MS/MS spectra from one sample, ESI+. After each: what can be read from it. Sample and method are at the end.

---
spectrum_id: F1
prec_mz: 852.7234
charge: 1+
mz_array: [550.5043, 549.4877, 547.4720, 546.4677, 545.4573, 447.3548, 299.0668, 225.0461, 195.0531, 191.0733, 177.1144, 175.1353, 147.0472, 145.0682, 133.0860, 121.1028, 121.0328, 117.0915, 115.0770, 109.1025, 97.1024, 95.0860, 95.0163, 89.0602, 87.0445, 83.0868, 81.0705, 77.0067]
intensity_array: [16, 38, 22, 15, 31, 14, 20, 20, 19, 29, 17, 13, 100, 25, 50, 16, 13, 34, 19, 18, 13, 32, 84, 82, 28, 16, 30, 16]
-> By mass alone: 133.0860 C6H13O3+, 117.0915 C6H13O2+, 95.0860 C7H11+, 89.0602 C4H9O2+, 87.0445 C4H7O2+, 81.0705 C6H9+. Commonly read as 133.0860 (polyethylene glycol unit), 89.0602 (polyethylene glycol unit), though other structures fit. RT 6.2 min.

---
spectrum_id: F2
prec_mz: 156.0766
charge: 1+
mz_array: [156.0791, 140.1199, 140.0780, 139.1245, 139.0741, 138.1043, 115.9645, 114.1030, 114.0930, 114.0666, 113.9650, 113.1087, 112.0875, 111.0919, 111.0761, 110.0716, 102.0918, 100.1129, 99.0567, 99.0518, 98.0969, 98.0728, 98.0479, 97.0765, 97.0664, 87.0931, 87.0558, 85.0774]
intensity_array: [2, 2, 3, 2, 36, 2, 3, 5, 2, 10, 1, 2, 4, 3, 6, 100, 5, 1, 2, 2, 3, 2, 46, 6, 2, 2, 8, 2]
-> Likely formula C6H9N3O2 ([M+H]+, ion C6H10N3O2+). RT 6.2 min.
Annotated peaks: m/z 156.0791 C6H10N3O2+ (precursor); m/z 139.0741 C6H9N3O+•; m/z 114.0666 C4H8N3O+ (loss of C2H2O); m/z 110.0716 C5H8N3+ (loss of CH2O2); m/z 97.0765 C5H9N2+ (loss of CHNO2); m/z 87.0558 C3H7N2O+ (loss of C3H3NO)

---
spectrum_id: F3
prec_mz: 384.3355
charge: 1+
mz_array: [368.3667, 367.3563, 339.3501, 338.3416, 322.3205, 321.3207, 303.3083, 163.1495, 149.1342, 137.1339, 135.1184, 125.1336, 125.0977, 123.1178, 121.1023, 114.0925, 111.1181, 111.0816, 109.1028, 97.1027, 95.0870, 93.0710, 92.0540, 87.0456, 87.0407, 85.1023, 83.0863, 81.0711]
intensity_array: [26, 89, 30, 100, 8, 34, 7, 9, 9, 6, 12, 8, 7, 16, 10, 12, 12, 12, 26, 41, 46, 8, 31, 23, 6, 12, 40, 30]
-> By mass alone: 123.1178 C9H15+, 83.0863 C6H11+. RT 6.2 min.

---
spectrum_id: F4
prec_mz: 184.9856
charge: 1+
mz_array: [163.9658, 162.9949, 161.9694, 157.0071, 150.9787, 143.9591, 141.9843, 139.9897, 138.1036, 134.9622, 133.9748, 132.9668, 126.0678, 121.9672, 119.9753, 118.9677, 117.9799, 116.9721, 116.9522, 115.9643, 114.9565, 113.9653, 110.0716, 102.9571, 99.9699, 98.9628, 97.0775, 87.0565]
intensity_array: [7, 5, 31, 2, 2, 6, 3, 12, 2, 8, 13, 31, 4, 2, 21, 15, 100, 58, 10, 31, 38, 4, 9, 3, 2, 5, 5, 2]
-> Likely inorganic or metal-containing ion. RT 6.3 min.

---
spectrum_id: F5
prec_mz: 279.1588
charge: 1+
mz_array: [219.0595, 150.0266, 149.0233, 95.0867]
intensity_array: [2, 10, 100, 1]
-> Likely formula C16H22O4 ([M+H]+, ion C16H23O4+). Class: Benzene and substituted derivatives. RT 6.4 min.
Annotated peaks: m/z 149.0233 C8H5O3+
Structure candidates for C16H22O4 [M+H]+, most likely first: Dibutyl phthalate, CCCCOC(=O)c1ccccc1C(=O)OCCCC: 0.30; Diisobutyl phthalate, CC(C)COC(=O)c1ccccc1C(=O)OCC(C)C: 0.06; Octyl hydrogen phthalate, CCCCCCCCOC(=O)c1ccccc1C(=O)O: 0.05; none of these: 0.59

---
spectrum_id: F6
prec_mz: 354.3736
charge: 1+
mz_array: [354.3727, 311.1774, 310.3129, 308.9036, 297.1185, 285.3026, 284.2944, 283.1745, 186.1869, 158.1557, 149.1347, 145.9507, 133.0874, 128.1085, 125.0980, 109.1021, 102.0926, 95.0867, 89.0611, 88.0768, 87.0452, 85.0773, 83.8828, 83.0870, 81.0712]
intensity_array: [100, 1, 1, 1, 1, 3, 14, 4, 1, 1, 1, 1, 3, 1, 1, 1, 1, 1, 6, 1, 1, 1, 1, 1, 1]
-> Composition C23H48NO+; not identified further. RT 6.4 min.

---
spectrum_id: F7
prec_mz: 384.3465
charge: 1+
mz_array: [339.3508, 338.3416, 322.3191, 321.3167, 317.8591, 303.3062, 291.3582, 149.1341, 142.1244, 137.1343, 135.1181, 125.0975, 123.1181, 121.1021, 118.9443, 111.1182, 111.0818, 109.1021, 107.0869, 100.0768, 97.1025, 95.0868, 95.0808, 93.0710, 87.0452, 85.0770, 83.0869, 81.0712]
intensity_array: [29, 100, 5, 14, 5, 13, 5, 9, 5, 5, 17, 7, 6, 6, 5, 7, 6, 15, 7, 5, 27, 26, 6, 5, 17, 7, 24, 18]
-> Likely formula C23H45NO3 ([M+H]+, ion C23H46NO3+). This scan alone may not settle the call. RT 6.4 min.
Annotated peaks: m/z 321.3167 C22H41O+ (loss of CH5NO2); m/z 303.3062 C22H39+ (loss of CH7NO3); m/z 135.1181 C10H15+; m/z 125.0975 C8H13O+; m/z 123.1181 C9H15+; m/z 121.1021 C9H13+; m/z 111.1182 C8H15+; m/z 111.0818 C7H11O+; m/z 109.1021 C8H13+; m/z 100.0768 C5H10NO+; m/z 97.1025 C7H13+; m/z 95.0868 C7H11+; m/z 93.0710 C7H9+; m/z 87.0452 C4H7O2+

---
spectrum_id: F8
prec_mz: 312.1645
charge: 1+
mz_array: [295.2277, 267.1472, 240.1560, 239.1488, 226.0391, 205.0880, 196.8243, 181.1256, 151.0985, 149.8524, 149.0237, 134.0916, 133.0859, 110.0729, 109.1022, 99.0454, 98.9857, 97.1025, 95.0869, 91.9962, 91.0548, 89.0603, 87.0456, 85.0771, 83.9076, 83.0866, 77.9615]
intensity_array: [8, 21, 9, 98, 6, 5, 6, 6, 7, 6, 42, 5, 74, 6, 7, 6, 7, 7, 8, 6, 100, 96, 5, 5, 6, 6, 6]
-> By mass alone: 91.0548 C7H7+, 89.0603 C4H9O2+. Commonly read as 91.0548 (benzyl or tropylium), 89.0603 (polyethylene glycol unit), though other structures fit. RT 6.5 min.

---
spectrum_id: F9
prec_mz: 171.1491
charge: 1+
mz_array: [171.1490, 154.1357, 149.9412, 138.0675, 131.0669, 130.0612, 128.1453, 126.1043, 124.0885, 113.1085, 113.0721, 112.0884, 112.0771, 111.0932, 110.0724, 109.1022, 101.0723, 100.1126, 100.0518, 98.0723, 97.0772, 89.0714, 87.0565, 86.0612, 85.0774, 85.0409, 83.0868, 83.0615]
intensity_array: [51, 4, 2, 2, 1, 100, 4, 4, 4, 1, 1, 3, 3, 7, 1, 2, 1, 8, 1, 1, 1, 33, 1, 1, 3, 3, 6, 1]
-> Ion formula probably C9H19N2O+. Much of the strong signal is not assigned to this ion. RT 6.5 min.

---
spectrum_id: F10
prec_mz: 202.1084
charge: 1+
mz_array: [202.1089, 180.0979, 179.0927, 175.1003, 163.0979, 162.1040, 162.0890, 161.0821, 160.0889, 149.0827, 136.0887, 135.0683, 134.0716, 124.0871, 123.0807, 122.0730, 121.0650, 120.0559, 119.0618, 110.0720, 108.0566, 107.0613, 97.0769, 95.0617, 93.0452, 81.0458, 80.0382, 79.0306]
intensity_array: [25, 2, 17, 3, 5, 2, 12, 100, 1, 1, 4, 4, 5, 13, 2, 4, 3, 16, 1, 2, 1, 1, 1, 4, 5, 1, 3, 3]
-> Ion formula probably C10H12N5+. This ion alone may not settle the call. RT 6.8 min.
Annotated peaks: m/z 202.1089 C10H12N5+ (precursor); m/z 163.0979 C8H11N4+ (loss of C2HN); m/z 161.0821 C8H9N4+ (loss of C2H3N); m/z 134.0716 C7H8N3+ (loss of C3H4N2); m/z 124.0871 C6H10N3+ (loss of C4H2N2); m/z 120.0559 C6H6N3+ (loss of C4H6N2); m/z 93.0452 C5H5N2+

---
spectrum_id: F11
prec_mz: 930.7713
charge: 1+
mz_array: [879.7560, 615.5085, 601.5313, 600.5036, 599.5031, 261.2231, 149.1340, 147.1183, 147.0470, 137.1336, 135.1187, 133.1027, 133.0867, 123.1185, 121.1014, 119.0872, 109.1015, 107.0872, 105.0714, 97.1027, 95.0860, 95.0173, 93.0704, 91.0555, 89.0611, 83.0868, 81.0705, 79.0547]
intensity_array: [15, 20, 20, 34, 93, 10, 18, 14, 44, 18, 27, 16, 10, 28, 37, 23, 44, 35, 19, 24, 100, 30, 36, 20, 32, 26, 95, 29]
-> Ion formula probably C57H104NO8+. RT 6.8 min.
Annotated peaks: m/z 879.7560 C53H101NO8+•; m/z 261.2231 C18H29O+; m/z 149.1340 C11H17+; m/z 147.1183 C11H15+; m/z 137.1336 C10H17+; m/z 121.1014 C9H13+; m/z 109.1015 C8H13+; m/z 95.0860 C7H11+; m/z 93.0704 C7H9+; m/z 91.0555 C7H7+; m/z 83.0868 C6H11+; m/z 81.0705 C6H9+; m/z 79.0547 C6H7+

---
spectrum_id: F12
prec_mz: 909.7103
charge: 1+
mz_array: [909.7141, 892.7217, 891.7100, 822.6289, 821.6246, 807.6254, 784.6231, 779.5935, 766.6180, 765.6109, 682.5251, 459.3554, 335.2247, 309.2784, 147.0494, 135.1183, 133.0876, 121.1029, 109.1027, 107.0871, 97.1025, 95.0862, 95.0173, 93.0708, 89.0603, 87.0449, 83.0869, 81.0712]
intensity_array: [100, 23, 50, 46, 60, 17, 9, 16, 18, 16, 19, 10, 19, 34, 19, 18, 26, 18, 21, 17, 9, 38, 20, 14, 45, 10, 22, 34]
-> By mass alone: 95.0862 C7H11+, 89.0603 C4H9O2+, 87.0449 C4H7O2+. Commonly read as 89.0603 (polyethylene glycol unit), though other structures fit. RT 6.8 min.

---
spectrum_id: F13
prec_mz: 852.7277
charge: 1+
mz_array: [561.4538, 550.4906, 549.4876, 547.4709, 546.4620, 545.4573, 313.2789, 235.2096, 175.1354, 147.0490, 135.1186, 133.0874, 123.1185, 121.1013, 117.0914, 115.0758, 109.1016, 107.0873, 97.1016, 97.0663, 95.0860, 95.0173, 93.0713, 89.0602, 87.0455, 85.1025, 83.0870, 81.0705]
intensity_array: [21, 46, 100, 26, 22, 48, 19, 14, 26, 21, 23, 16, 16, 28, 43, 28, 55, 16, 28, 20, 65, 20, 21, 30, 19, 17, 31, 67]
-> Ion formula probably C51H98NO8+. RT 6.9 min.

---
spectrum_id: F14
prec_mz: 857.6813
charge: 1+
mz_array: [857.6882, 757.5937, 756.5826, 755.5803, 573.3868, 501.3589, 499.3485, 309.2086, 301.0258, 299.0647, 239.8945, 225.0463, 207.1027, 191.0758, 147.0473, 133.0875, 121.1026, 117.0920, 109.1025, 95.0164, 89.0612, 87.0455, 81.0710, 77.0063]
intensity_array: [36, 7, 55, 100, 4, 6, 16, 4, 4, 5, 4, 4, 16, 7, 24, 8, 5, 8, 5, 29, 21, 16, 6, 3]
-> Ion formula probably C51H94NaO8+. This ion alone may not settle the call. RT 7.0 min.

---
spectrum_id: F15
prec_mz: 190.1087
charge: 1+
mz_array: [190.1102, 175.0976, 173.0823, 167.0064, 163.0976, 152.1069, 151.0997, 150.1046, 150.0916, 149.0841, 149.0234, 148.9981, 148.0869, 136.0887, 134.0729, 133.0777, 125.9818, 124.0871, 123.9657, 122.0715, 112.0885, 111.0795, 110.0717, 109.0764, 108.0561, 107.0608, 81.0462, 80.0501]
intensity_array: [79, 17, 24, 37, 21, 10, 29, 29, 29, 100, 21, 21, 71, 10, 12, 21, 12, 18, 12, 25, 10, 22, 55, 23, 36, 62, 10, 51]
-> Composition C9H12N5+; not identified further. RT 7.0 min.
Annotated peaks: m/z 190.1102 C9H12N5+ (precursor); m/z 173.0823 C9H9N4+ (loss of NH3); m/z 163.0976 C8H11N4+ (loss of HCN); m/z 148.0869 C8H10N3+ (loss of CH2N2); m/z 124.0871 C6H10N3+ (loss of C3H2N2); m/z 122.0715 C6H8N3+ (loss of C3H4N2); m/z 110.0717 C5H8N3+ (loss of C4H4N2); m/z 109.0764 C6H9N2+ (loss of C3H3N3); m/z 108.0561 C5H6N3+ (loss of C4H6N2); m/z 107.0608 C6H7N2+ (loss of C3H5N3); m/z 80.0501 C5H6N+

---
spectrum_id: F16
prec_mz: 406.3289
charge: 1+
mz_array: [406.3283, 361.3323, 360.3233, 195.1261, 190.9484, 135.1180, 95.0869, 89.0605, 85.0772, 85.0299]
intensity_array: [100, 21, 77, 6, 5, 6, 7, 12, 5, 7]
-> Ion formula probably C23H45NNaO3+. This ion alone may not settle the call. RT 7.0 min.

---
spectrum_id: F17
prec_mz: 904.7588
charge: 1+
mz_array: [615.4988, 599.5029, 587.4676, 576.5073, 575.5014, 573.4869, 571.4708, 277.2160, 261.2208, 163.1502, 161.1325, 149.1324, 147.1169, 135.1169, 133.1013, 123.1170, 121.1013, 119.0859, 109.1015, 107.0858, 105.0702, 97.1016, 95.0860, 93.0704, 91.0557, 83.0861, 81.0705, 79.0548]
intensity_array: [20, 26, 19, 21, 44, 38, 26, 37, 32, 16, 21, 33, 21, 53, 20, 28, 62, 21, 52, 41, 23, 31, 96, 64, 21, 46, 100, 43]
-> Ion formula probably C53H103NNaO8+. This ion alone may not settle the call. RT 7.1 min.
Annotated peaks: m/z 615.4988 C37H68NaO5+; m/z 599.5029 C37H68NaO4+; m/z 587.4676 C35H64NaO5+; m/z 575.5014 C35H68NaO4+; m/z 573.4869 C35H66NaO4+; m/z 571.4708 C35H64NaO4+; m/z 261.2208 C16H30NaO+; m/z 161.1325 C12H17+; m/z 149.1324 C11H17+; m/z 147.1169 C11H15+; m/z 135.1169 C10H15+; m/z 133.1013 C10H13+; m/z 123.1170 C9H15+; m/z 121.1013 C9H13+; m/z 119.0859 C9H11+; m/z 109.1015 C8H13+; m/z 107.0858 C8H11+; m/z 105.0702 C8H9+; m/z 97.1016 C7H13+; m/z 95.0860 C7H11+; m/z 93.0704 C7H9+; m/z 83.0861 C6H11+; m/z 81.0705 C6H9+; m/z 79.0548 C6H7+

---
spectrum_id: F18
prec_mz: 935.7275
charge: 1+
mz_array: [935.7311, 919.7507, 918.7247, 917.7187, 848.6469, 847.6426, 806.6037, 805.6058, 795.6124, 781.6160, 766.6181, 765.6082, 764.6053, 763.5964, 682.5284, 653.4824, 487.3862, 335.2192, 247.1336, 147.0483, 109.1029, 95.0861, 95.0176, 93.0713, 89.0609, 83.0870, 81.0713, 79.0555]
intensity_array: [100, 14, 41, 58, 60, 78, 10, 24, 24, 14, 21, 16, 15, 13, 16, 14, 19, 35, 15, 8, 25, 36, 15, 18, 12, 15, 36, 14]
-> Ion formula probably C57H100NaO8+. This ion alone may not settle the call. RT 7.4 min.

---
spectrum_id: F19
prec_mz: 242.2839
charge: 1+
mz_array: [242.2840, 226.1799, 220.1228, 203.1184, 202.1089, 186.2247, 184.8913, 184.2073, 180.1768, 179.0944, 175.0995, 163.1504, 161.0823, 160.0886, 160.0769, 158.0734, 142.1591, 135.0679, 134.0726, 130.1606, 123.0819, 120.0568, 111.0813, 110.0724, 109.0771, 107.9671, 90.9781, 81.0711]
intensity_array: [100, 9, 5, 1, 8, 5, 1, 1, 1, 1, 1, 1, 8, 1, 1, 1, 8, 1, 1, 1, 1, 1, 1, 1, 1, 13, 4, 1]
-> Composition C16H36N+; not identified further. RT 7.6 min.

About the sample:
Source given for the study: environmental samples
Acquired on: Q-Exactive
Preparation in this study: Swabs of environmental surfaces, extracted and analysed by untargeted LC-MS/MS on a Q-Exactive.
Material: environmental swab
Setting: human habitat
Title: MS Human Habitat Group 2
MassIVE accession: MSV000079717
